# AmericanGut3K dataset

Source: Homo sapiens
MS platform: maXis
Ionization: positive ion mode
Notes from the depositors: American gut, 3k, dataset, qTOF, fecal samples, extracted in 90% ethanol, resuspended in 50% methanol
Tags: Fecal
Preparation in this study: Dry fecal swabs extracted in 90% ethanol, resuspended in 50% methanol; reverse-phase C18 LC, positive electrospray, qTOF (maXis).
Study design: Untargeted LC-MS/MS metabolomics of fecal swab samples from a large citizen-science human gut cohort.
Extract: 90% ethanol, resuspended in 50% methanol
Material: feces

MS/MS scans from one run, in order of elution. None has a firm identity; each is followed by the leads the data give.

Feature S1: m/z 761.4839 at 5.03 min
{"peaks": {"89.0597": [6, "C4H9O2+"], "133.0855": [6, "C6H13O3+"], "171.1373": [100, "C10H19O2+"], "172.1424": 12, "303.2186": 5, "761.4860": [16, "C36H73O16+ precursor"]}}
Annotation: Best ion formula, uncertain: C36H73O16+. This scan alone may not settle the call.
Candidates for C36H72O16 [M+H]+, with the chance of each: CCCCC(CC)C(=O)OCCOCCOCCOCCOCCOCCOCCOCCOCCOCCOCCOCCOCCOCCO, p=0.11; CCCCCCCC(=O)OCCOCCOCCOCCOCCOCCOCCOCCOCCOCCOCCOCCOCCOCCO, p=0.05; something else, p=0.84

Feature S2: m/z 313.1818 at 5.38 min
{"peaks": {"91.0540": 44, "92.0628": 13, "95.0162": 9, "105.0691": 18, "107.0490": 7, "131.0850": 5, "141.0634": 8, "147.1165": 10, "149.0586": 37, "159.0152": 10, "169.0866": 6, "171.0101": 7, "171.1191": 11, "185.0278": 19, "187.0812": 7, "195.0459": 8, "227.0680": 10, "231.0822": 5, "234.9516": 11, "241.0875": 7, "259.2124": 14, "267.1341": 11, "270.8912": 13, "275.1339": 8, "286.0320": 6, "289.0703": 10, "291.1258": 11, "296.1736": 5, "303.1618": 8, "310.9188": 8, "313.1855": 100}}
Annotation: Low-mass fragments fit 147.1165 C11H15+, 105.0691 C8H9+, 91.0540 C7H7+.

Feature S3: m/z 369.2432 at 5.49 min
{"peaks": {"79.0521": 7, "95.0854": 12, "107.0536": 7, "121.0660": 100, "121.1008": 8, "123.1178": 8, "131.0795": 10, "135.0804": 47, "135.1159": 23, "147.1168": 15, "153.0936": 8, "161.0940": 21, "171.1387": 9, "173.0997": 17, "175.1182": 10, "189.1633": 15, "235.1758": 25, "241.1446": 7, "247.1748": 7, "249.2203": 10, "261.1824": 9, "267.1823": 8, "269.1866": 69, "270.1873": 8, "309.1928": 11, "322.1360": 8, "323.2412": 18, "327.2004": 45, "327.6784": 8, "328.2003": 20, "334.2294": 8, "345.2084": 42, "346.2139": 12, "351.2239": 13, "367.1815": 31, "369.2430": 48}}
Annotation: Best ion formula, uncertain: C24H33O3+.

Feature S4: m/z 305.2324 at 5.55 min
{"peaks": {"199.1690": [100, "C12H23O2+"], "200.1758": 13}}
Annotation: C16H33O5+; most likely C16H32O5 as [M+H]+. No structure assigned. This scan alone may not settle the call.
Candidates for C16H32O5 [M+H]+, with the chance of each: 2-[2-(2-hydroxyethoxy)ethoxy]ethyl decanoate, CCCCCCCCCC(=O)OCCOCCOCCO, p=0.46; something else, p=0.54

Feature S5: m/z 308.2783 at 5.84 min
{"peaks": {"85.0303": 4, "85.1028": 16, "89.0593": 19, "98.9845": 3, "99.1181": 4, "117.0878": 4, "133.0830": 7, "151.0952": [100, "C6H15O4+"], "152.0966": 7, "191.1712": 4, "201.9974": 5, "256.0827": 3, "291.2535": [20, "C16H35O4+ (NH3 lost)"], "292.1044": 4, "301.9832": 3}}
Annotation: Best ion formula, uncertain: C16H38NO4+. Another ion of the same compound would help confirm this.

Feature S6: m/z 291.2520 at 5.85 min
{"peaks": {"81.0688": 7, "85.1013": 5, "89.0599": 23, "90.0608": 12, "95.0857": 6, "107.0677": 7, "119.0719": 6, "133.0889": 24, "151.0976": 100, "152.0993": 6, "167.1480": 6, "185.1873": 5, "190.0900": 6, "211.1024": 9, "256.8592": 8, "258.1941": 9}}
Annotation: Composition C16H35O4+; not identified further. This scan alone may not settle the call.

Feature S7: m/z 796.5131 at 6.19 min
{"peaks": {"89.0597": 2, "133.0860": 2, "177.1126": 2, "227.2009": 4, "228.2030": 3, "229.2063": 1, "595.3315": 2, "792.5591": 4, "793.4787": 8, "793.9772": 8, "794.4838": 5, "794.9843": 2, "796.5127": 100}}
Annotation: Low-mass fragments fit 133.0860 C6H13O3+, 89.0597 C4H9O2+.

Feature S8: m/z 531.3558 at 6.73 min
{"peaks": {"86.1114": 4, "89.0593": [11, "C4H9O2+"], "102.0806": 3, "133.0889": 19, "159.1083": 3, "166.0883": 4, "177.1110": [9, "C8H17O4+"], "188.1024": 5, "210.1158": 4, "221.1395": 8, "232.1255": 4, "245.1338": 3, "255.2322": [100, "C16H31O2+"], "256.2358": 24, "262.1233": 6, "271.1899": 4, "299.2655": 5, "377.2214": 5, "416.2187": 4, "417.2371": 6, "417.7493": 5, "443.2638": [4, "C23H39O8+ (C5H12O lost)"], "458.1808": 3, "521.8652": 3, "522.3334": 4, "529.3280": 18}}
Annotation: C28H51O9+; most likely C28H50O9 as [M+H]+. No structure assigned. This scan alone may not settle the call.
Candidates for C28H50O9 [M+H]+, with the chance of each: CCCCCCC=CCC(CC(=O)OC(CCCCCCC)CC(=O)O)OC1OC(C)C(O)C(O)C1O, p=0.23; CCCCCCC=CCC(CC(=O)O)OC(=O)CC(CCCCCCC)OC1OC(C)C(O)C(O)C1O (in silico), p=0.04; something else, p=0.73

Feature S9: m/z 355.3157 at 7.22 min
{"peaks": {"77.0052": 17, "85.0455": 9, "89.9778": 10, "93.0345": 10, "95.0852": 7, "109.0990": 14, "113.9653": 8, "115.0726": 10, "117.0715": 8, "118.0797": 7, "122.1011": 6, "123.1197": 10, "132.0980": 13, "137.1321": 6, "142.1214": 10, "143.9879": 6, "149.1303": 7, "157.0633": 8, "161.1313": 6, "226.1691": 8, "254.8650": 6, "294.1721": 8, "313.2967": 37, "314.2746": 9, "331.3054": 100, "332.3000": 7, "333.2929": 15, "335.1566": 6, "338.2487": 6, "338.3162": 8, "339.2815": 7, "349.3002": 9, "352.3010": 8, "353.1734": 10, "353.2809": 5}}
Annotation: Low-mass fragments fit 137.1321 C10H17+, 95.0852 C7H11+.

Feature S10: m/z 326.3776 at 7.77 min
{"peaks": {"85.1003": [1, "C6H13+"], "89.0628": 1, "89.1088": 1, "107.0805": 1, "123.1159": 1, "155.1459": 1, "163.1493": 1, "171.1199": 1, "173.8143": 1, "177.1070": 1, "184.2116": 2, "186.2214": [11, "C12H28N+"], "187.2094": 1, "209.1836": 1, "265.2555": 1, "266.2564": 1, "269.2079": 1, "284.2935": 2, "285.3050": 1, "300.0181": 1, "324.3291": 1, "326.3777": [100, "C22H48N+ precursor"]}}
Annotation: [M]+ of C22H48N; a weak lead is Didecyl-dimethylammonium, CCCCCCCCCC[N+](C)(C)CCCCCCCCCC or something close to it.
Candidates for C22H48N [M]+, with the chance of each: Didecyl-dimethylammonium, CCCCCCCCCC[N+](C)(C)CCCCCCCCCC, p=0.43; something else, p=0.57

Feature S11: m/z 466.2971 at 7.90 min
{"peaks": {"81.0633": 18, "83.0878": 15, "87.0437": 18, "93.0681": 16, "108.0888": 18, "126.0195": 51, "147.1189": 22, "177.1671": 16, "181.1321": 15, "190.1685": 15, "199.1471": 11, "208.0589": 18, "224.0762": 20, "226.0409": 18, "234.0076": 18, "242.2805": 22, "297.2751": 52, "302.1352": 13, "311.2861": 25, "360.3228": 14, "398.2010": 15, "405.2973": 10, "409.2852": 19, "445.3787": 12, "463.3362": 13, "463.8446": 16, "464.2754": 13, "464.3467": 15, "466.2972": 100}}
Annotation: Best ion formula, uncertain: C26H44NO4S+. This scan alone may not settle the call.

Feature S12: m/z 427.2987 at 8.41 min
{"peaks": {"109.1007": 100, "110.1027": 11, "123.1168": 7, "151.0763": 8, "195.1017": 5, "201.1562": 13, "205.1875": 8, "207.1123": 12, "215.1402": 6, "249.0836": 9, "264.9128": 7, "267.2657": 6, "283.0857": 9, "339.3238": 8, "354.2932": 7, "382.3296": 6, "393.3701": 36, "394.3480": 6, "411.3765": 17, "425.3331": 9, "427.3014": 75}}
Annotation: Low-mass fragments fit 123.1168 C9H15+, 109.1007 C8H13+.

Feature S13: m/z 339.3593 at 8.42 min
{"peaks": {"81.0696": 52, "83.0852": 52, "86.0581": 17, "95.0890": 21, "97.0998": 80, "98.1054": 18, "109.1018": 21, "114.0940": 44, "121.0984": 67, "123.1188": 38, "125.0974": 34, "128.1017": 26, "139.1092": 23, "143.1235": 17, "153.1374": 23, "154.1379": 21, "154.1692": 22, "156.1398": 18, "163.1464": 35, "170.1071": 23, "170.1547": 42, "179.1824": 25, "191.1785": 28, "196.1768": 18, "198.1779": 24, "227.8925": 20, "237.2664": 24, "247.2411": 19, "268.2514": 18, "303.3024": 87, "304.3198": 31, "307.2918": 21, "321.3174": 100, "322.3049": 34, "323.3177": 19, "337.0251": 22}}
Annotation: Low-mass fragments fit 109.1018 C8H13+, 83.0852 C6H11+, 81.0696 C6H9+.

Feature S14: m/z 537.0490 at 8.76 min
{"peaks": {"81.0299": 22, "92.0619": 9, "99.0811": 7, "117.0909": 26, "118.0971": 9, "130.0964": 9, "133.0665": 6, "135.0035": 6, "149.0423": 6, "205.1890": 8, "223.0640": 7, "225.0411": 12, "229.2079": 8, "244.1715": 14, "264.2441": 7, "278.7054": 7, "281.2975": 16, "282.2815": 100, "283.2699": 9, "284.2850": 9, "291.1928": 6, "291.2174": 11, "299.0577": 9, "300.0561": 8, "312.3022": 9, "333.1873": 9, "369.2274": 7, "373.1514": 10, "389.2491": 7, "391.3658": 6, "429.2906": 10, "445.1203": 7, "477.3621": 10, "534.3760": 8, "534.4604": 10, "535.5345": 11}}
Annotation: Low-mass fragments fit 130.0964 C5H12N3O+, 99.0811 C6H11O+.

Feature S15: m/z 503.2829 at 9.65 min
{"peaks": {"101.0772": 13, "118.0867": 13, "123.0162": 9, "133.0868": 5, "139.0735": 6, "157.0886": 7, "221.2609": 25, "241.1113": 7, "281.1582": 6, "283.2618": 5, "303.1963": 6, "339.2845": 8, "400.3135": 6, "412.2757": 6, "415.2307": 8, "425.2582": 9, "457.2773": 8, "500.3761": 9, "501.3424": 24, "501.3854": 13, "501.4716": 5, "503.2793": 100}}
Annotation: Mass differences fit CH2O2 to 457.2773. Low-mass fragments fit 118.0867 C5H12NO2+.
